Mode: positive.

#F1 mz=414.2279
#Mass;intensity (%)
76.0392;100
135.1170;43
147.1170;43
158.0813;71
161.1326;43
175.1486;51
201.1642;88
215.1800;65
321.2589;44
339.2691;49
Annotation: Ranked ion formulas (unconfirmed): C24H32NO5+ 0.78. Under C24H32NO5+: fragments: 215.1800 C16H23+, 201.1642 C15H21+, 175.1486 C13H19+, 161.1326 C12H17+, 158.0813 C7H12NO3+, 147.1170 C11H15+, 135.1170 C10H15+, 76.0392 C2H6NO2+. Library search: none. Retention time: 8.6 min.

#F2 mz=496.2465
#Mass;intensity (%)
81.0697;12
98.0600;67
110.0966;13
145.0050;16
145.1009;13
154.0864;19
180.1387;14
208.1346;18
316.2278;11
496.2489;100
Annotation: Low-mass fragments fit 154.0864 C8H12NO2+, 145.1009 C11H13+, 110.0966 C7H12N+, 98.0600 C5H8NO+, 81.0697 C6H9+. Formula: undetermined. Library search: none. Retention time: 8.5 min.

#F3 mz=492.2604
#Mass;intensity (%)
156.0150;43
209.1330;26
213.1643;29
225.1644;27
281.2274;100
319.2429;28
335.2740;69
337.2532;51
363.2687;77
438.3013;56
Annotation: Ranked ion formulas (unconfirmed): C27H42NO3S2+ 0.12. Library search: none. Retention time: 8.6 min.

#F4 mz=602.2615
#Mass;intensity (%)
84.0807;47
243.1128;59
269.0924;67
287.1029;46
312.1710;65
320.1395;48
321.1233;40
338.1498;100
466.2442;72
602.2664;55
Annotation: Low-mass fragments fit 84.0807 C5H10N+. Often a marker: 84.0807 (lysine or pipecolate immonium); isomers are possible. Formula: undetermined. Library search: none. Retention time: 8.6 min.

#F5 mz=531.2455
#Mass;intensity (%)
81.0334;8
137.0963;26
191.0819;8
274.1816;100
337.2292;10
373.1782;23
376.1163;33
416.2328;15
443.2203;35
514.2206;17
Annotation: Low-mass fragments fit 137.0963 C9H13O+, 81.0334 C5H5O+. Formula: undetermined. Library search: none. Retention time: 8.6 min.

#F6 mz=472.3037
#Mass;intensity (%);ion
86.0964;42;C5H12N+
120.0809;24;C8H10N+
173.0603;20;C11H9O2+
240.1394;56;C16H18NO+
286.1454;42;
296.2025;16;
297.1613;21;
342.2082;26;
371.2354;100;
417.2416;24;
Annotation: Likely Glycoursodeoxycholic acid, CC(CCC(=O)NCC(=O)O)C1CCC2C3C(O)CC4CC(O)CCC4(C)C3CCC12C (C26H43NO5, [M+Na]+). Class: Steroids and steroid derivatives. This ion alone may not settle the call. (p = 0.78). Retention time: 8.6 min.

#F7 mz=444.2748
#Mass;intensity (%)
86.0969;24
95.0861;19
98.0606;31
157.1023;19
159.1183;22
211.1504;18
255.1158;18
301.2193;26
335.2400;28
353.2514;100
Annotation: Ion formula probably C26H38NO5+. Retention time: 8.5 min.

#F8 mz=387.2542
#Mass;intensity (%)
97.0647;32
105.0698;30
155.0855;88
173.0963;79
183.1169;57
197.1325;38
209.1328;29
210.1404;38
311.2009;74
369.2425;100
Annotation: Mass differences fit H2O to 369.2425. Low-mass fragments fit 155.0855 C12H11+, 105.0698 C8H9+, 97.0647 C6H9O+. Formula: undetermined. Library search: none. Retention time: 8.5 min.

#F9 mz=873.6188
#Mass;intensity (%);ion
158.0810;5;C7H12NO3+
199.1479;2;
213.1639;3;
227.1797;2;
319.2421;7;C24H31+
337.2525;23;C24H33O+
355.2631;4;C24H35O2+
412.2851;96;C26H38NO3+
430.2955;100;C26H40NO4+
448.3058;40;C26H42NO5+
Annotation: Likely formula C50H81NO10 ([M+NH4]+, ion C50H85N2O10+). (p = 0.71). Retention time: 8.5 min.
Ranked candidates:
CC(CCC(=O)NCC(=O)OC1CCC2(C)C(C1)CC(O)C1C2CC(O)C2(C)C(C(C)CCC(=O)O)CCC12)C1CCC2C3C(O)CC4CC(O)CCC4(C)C3CC(O)C12C as [M+NH4]+ (0.20)
CC(CCC(=O)NC(O)C(O)NC(=O)CCC(C)C1CCC2C3C(O)CC4CC(O)CCC4(C)C3CC(O)C12C)C1CCC2C3C(O)CC4CC(O)CCC4(C)C3CC(O)C12C as [M+H]+ (in silico) (0.06)
CC(CCC(=O)OC1CCC2(C)C(C1)CC(O)C1C2CC(O)C2(C)C(C(C)CCC(=O)NCC(=O)O)CCC12)C1CCC2C3C(O)CC4CC(O)CCC4(C)C3CC(O)C12C as [M+NH4]+ (0.05)
other (0.69)

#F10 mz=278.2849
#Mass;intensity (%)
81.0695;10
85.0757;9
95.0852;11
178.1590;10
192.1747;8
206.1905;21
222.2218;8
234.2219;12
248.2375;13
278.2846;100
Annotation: Mass differences fit C4H8 to 222.2218. Ranked ion formulas (unconfirmed): C19H36N+ 0.87. Under C19H36N+: fragments: 248.2375 C17H30N+, 234.2219 C16H28N+, 222.2218 C15H28N+, 206.1905 C14H24N+, 192.1747 C13H22N+, 178.1590 C12H20N+, 95.0852 C7H11+, 81.0695 C6H9+. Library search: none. Retention time: 8.6 min.

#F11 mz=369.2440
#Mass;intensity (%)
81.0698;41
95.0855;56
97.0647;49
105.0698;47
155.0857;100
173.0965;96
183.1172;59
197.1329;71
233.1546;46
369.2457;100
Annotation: Low-mass fragments fit 155.0857 C12H11+, 105.0698 C8H9+, 97.0647 C6H9O+, 95.0855 C7H11+, 81.0698 C6H9+. Formula: undetermined. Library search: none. Retention time: 8.5 min.

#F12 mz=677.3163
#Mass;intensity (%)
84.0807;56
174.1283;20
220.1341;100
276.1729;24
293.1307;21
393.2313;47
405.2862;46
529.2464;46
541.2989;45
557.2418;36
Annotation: Low-mass fragments fit 174.1283 C12H16N+, 84.0807 C5H10N+. Often a marker: 84.0807 (lysine or pipecolate immonium); isomers are possible. Formula: undetermined. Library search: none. Retention time: 8.6 min.

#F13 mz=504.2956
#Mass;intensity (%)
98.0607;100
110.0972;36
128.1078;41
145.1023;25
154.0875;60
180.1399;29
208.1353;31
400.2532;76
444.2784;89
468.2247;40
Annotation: Ion formula probably C28H42NO7+. This ion alone may not settle the call. Retention time: 8.6 min.

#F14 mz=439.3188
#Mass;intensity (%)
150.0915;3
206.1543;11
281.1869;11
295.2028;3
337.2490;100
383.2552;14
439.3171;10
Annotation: Mass differences fit C4H8 to 383.2552. Ranked ion formulas (unconfirmed): C24H43N2O5+ 0.16. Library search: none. Retention time: 8.5 min.

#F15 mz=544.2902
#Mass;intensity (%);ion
98.0600;19;C5H8NO+
340.1899;47;C21H26NO3+
380.2217;52;
414.2260;14;C22H33NNaO5+ (loss of C6H10O3)
422.2346;10;
452.2430;22;C27H34NO5+ (loss of CH9NaO3)
454.2583;15;
470.2919;10;C28H40NO5+ (loss of H3NaO3)
484.2689;96;
544.2906;100;C28H43NNaO8+ (precursor)
Annotation: [M+Na]+ of C28H43NO8; a weak lead is COC1(C)CC2(CO2)C(O)C(C=CC(C)=CCC2OC(C)C(NC(=O)C=CC(C)OC(C)=O)CC2C)O1 or something close to it. (p = 0.51). Retention time: 8.5 min.
Ranked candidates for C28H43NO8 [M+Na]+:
COC1(C)CC2(CO2)C(O)C(C=CC(C)=CCC2OC(C)C(NC(=O)C=CC(C)OC(C)=O)CC2C)O1 (0.19)
CC(=O)OC(C)C=CC(=O)NC1CC(C)C(CC=C(C)C=CC2OC(C)(CO)CC3(CO3)C2O)OC1C (0.03)
other (0.78)

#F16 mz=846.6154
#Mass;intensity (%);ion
223.1800;5;
240.2681;7;C16H34N+
388.3426;6;C22H46NO4+
432.3698;10;C24H50NO5+
476.3945;36;C26H54NO6+
520.4209;17;C28H58NO7+
564.4478;20;C30H62NO8+
608.4733;26;C32H66NO9+
652.5023;7;C34H70NO10+ (loss of C8H18O5)
846.6132;100;C42H88NO15+ (precursor)
Annotation: Ion formula probably C42H88NO15+. (p = 0.58). Retention time: 8.6 min.
Ranked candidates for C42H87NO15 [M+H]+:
CCCCCCCCCCCCN(CCOCCOCCOCCOCCOCCOCCO)CCOCCOCCOCCOCCOCCOCCOCCO (0.41)
other (0.59)

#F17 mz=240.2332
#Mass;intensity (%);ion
55.0542;12;C4H7+ (loss of C11H23NO)
57.0698;76;C4H9+ (loss of C11H21NO)
58.0651;18;C3H8N+ (loss of C12H22O)
67.0541;15;C5H7+ (loss of C10H23NO)
71.0854;20;C5H11+ (loss of C10H19NO)
81.0697;15;C6H9+ (loss of C9H21NO)
83.0854;12;C6H11+ (loss of C9H19NO)
95.0854;39;C7H11+ (loss of C8H19NO)
109.1010;23;C8H13+ (loss of C7H17NO)
240.2323;100;C15H30NO+ (precursor)
Annotation: Likely formula C15H29NO ([M+H]+, ion C15H30NO+). (p = 0.72). Retention time: 8.4 min.

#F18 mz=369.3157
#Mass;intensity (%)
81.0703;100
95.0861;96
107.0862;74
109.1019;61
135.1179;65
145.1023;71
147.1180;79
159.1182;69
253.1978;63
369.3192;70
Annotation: Low-mass fragments fit 95.0861 C7H11+, 81.0703 C6H9+. Formula: undetermined. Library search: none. Retention time: 8.6 min.

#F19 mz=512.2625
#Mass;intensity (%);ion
98.0600;24;C5H8NO+
226.1598;26;C16H20N+
320.2232;10;C19H30NO3+ (loss of C8H9NaO4)
340.1897;18;
342.2054;22;
382.2007;10;C23H28NO4+ (loss of C4H11NaO3)
400.2115;9;C23H30NO5+ (loss of C4H9NaO2)
430.2611;8;
452.2431;100;C27H34NO5+ (loss of H5NaO2)
512.2643;100;C27H39NNaO7+ (precursor)
Annotation: [M+Na]+ of C27H39NO7; a weak lead is C=C1CC2(CO2)C(O)C(C=CC(C)=CCC2OC(C)C(NC(=O)C=CC(C)OC(C)=O)CC2C)O1 or something close to it. (p = 0.50). Retention time: 8.4 min.
Ranked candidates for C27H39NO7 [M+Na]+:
C=C1CC2(CO2)C(O)C(C=CC(C)=CCC2OC(C)C(NC(=O)C=CC(C)OC(C)=O)CC2C)O1 (0.38)
CC(=O)OC(C)C=CC(=O)NC1CCC(CC=C(C)C=CC2OC3(CC3)CC3(CO3)C2O)OC1C (0.08)
other (0.54)

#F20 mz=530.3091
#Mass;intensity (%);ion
137.0963;28;C9H13O+
140.1437;51;C9H18N+
279.1353;30;C17H20NaO2+
291.1352;22;
297.1963;21;
317.1879;19;
375.2117;19;
415.2263;25;
470.2892;100;C26H41NNaO5+ (loss of C2H4O2)
530.3112;83;C28H45NNaO7+ (precursor)
Annotation: Likely formula C28H45NO7 ([M+Na]+, ion C28H45NNaO7+). This ion alone may not settle the call. (p = 0.71). Retention time: 8.6 min.

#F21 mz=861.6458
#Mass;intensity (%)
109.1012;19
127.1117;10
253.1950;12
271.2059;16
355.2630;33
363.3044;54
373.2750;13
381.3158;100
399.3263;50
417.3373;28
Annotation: Low-mass fragments fit 127.1117 C8H15O+, 109.1012 C8H13+. Formula: undetermined. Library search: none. Retention time: 8.5 min.

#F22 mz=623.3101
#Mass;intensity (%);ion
84.0807;33;C5H10N+
154.1227;5;C9H16NO+
164.1071;4;
205.1703;4;C13H21N2+
206.1542;46;C13H20NO+
220.0973;9;C12H14NO3+
223.1808;100;C13H23N2O+
401.1355;4;
487.2917;5;C26H39N4O5+ (loss of C7H4O3)
Annotation: Likely formula C33H42N4O8 ([M+H]+, ion C33H43N4O8+). (p = 0.85). Retention time: 8.5 min.

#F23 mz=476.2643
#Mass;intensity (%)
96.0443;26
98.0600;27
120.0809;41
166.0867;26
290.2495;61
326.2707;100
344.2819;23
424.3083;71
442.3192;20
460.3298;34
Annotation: Ion formula probably C26H38NO7+. Retention time: 8.6 min.

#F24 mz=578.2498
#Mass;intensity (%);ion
98.0596;11;C5H8NO+
338.2085;49;
398.2303;49;
412.2084;15;
416.1962;29;C22H32ClNNaO3+ (loss of C6H10O5)
420.2506;13;
438.2612;13;C25H37NNaO4+ (loss of C3H5ClO4)
448.1853;30;C22H32ClNNaO5+ (loss of C6H10O3)
518.2271;30;C26H38ClNNaO6+ (loss of C2H4O2)
578.2482;100;C28H42ClNNaO8+ (precursor)
Annotation: [M+Na]+ of C28H42ClNO8; a weak lead is Spliceostatin F, CC(=O)OC(C)C=CC(=O)NC1CC(C)C(CC=C(C)C=CC2CC(O)(CCl)CC(CC(=O)O)O2)OC1C or something close to it. (p = 0.51). Retention time: 8.5 min.
Ranked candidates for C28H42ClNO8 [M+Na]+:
Spliceostatin F, CC(=O)OC(C)C=CC(=O)NC1CC(C)C(CC=C(C)C=CC2CC(O)(CCl)CC(CC(=O)O)O2)OC1C (0.41)
other (0.59)

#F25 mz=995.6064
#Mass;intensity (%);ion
156.0143;13;C2H6NO7+
209.1322;6;C16H17+
213.1636;4;C16H21+
227.1429;5;C16H19O+
238.0567;6;C7H12NO8+
319.2423;16;C24H31+
337.2527;38;C24H33O+
492.2606;100;C26H38NO8+
510.2708;28;C26H40NO9+
528.2813;9;
Annotation: Ion formula probably C52H87N2O16+. (p = 0.51). Retention time: 8.6 min.

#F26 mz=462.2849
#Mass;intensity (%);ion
74.0596;95;C3H8NO+
98.0596;65;C5H8NO+
99.0630;16;
110.0959;29;C7H12N+
128.1065;100;C7H14NO+
129.1098;34;
145.1007;18;C11H13+
159.1162;17;C12H15+
365.2515;25;
445.2776;50;
Annotation: Likely formula C26H39NO6 ([M+H]+, ion C26H40NO6+). (p = 0.74). Retention time: 8.5 min.
Ranked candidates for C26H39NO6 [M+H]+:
CC(=O)OC(C)C=CC(=O)NC1CC(C)C(CC=C(C)C=CC2CC3(CCO2)CO3)OC1C (0.08)
CC(C=CC1CC2(CO2)CC(CC=O)O1)=CCC1OC(C)C(NC(=O)C=CC(C)O)CC1C (0.05)
other (0.87)

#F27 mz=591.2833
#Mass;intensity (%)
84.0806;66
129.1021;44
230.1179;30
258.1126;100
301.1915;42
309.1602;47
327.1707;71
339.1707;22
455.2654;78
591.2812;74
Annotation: Low-mass fragments fit 129.1021 C6H13N2O+, 84.0806 C5H10N+. Often a marker: 84.0806 (lysine or pipecolate immonium); isomers are possible. Formula: undetermined. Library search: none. Retention time: 8.4 min.

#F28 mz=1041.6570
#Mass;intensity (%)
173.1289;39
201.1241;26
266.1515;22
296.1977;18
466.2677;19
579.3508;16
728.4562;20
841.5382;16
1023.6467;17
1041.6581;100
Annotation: Mass differences fit H2O to 1023.6467. Low-mass fragments fit 173.1289 C8H17N2O2+. Formula: undetermined. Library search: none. Retention time: 8.6 min.

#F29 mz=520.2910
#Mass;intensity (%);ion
83.0488;17;C5H7O+
98.0597;74;C5H8NO+
99.0438;17;C5H7O2+
99.0631;23;
154.0860;36;C8H12NO2+
155.0889;19;
318.2063;24;C19H28NO3+
319.2098;34;
320.2127;42;C23H28O+•
462.2754;100;
Annotation: Ion formula C28H42NO8+; adduct and structure open. (p = 0.99). Retention time: 8.6 min.

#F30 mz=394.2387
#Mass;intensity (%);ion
95.0494;16;C6H7O+
98.0606;100;C5H8NO+
110.0970;20;C7H12N+
154.0874;28;
157.1021;14;C12H13+
183.0810;14;C13H11O+
185.0977;62;
208.1351;30;
225.1295;14;
308.1893;27;
Annotation: Ion formula probably C25H32NO3+. Possibly formed in the source. (p = 0.65). Retention time: 8.4 min.

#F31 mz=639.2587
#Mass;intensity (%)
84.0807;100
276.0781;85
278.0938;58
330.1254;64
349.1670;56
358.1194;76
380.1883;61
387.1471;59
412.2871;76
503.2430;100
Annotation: Low-mass fragments fit 84.0807 C5H10N+. Often a marker: 84.0807 (lysine or pipecolate immonium); isomers are possible. Formula: undetermined. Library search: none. Retention time: 8.5 min.

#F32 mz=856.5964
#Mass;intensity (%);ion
158.0809;7;C7H12NO3+
199.1480;4;
209.1320;4;
255.2113;4;
309.2577;5;C23H33+
319.2423;13;C24H31+
337.2527;34;C24H33O+
412.2854;100;C26H38NO3+
430.2958;59;C26H40NO4+
448.3060;11;C26H42NO5+
Annotation: [M+H]+ of C50H81NO10; a weak lead is CC(CCC(=O)OC1CCC2(C)C(C1)CC(O)C1C2CC(O)C2(C)C(C(C)CCC(=O)NCC(=O)O)CCC12)C1CCC2C3C(O)CC4CC(O)CCC4(C)C3CC(O)C12C or something close to it. Class: Steroids and steroid derivatives. (p = 0.52). Retention time: 8.5 min.
Ranked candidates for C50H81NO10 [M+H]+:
CC(CCC(=O)OC1CCC2(C)C(C1)CC(O)C1C2CC(O)C2(C)C(C(C)CCC(=O)NCC(=O)O)CCC12)C1CCC2C3C(O)CC4CC(O)CCC4(C)C3CC(O)C12C (0.30)
CC(CCC(=O)NCC(=O)OC1CCC2(C)C(C1)CC(O)C1C2CC(O)C2(C)C(C(C)CCC(=O)O)CCC12)C1CCC2C3C(O)CC4CC(O)CCC4(C)C3CC(O)C12C (0.25)
other (0.45)

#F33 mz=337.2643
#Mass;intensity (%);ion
81.0698;11;C6H9+
95.0856;9;C7H11+
105.0699;18;C8H9+
119.0856;9;C9H11+
130.0653;67;C9H8N+
209.1331;17;C16H17+ (loss of C7H16N2)
265.1711;44;
293.2026;13;
307.2187;13;
337.2646;100;C23H33N2+ (precursor)
Annotation: Ion formula probably C23H33N2+. (p = 0.63). Retention time: 8.6 min.

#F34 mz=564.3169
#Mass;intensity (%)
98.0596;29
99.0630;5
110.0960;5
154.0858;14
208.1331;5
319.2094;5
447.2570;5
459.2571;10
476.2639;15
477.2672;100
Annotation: Likely formula C30H45NO9 ([M+H]+, ion C30H46NO9+). Retention time: 8.6 min.

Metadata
Organism: Burkholderia
Instrument: Orbitrap ID-X
Sample: extract: butanol; medium: 2S4G; method: Orbitrap ID-X LC-MS/MS
Study: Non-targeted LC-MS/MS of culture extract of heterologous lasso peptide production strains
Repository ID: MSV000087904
